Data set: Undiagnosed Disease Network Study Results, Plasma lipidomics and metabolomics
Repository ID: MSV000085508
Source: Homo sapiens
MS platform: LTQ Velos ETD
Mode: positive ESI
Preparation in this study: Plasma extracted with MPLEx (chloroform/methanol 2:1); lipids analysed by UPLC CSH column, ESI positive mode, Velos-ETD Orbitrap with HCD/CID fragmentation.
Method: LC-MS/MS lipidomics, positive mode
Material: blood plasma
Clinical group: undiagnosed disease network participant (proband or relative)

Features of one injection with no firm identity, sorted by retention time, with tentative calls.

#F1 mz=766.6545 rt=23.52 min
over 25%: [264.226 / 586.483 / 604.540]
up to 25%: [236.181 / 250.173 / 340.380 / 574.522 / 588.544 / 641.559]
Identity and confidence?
Ion formula probably C46H88NO7+. A better scan would help confirm this.

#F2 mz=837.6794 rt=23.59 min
over 25%: [654.615 [C42H81NNaO2+ (C5H14NO4P lost)] / 778.608 [C44H86NNaO6P+ (C3H9N lost)]]
up to 25%: [146.982 [C2H5NaO4P+] / 632.634 [C42H82NO2+] / 653.599 / 837.682 [C47H95N2NaO6P+ precursor]]
Which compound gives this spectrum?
Probably SM 42:1;O2, C47H95N2O6P, as [M+Na]+.

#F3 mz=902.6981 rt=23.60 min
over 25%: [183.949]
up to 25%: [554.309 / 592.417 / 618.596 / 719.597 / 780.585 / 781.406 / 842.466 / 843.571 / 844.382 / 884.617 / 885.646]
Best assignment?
Ion formula probably C54H97NO7P+. A better scan would help confirm this. Some main peaks are unassigned, so the spectrum may be mixed.

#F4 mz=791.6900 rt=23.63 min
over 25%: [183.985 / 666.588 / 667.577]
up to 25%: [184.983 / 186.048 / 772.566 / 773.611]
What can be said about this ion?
Ion formula probably C45H94N2O6P+. The selected precursor is its M+2 isotope peak.

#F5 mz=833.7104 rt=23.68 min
over 25%: [184.073 [C5H15NO4P+]]
up to 25%: [125.000 [C2H6O4P+]]
What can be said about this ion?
A weak lead: PC O-39:1, C47H94NO7P, [M+NH4]+. A better scan would help confirm this.

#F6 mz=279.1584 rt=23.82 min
over 25%: [149.023 [C8H5O3+ (C8H18O lost)]]
up to 25%: [166.062 / 184.073]
What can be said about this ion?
C16H23O4+; most likely C16H22O4 as [M+H]+. No structure assigned. Class: Benzene and substituted derivatives.
Chance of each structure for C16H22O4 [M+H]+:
- Diisobutyl phthalate, CC(C)COC(=O)c1ccccc1C(=O)OCC(C)C: 29%
- Dibutyl phthalate, CCCCOC(=O)c1ccccc1C(=O)OCCCC: 7%
- Octyl hydrogen phthalate, CCCCCCCCOC(=O)c1ccccc1C(=O)O: 6%
- not listed: 58%

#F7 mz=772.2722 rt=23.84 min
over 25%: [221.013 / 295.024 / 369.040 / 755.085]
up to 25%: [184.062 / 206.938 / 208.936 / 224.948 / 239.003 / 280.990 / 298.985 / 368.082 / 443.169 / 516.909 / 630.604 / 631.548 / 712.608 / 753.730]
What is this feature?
Reads as siloxane background ion. A better scan would help confirm this.

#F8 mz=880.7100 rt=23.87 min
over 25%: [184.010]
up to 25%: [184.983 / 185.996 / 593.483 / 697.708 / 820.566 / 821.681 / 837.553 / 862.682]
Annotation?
Ion formula C52H99NO7P+; adduct and structure open. A better scan would help confirm this.
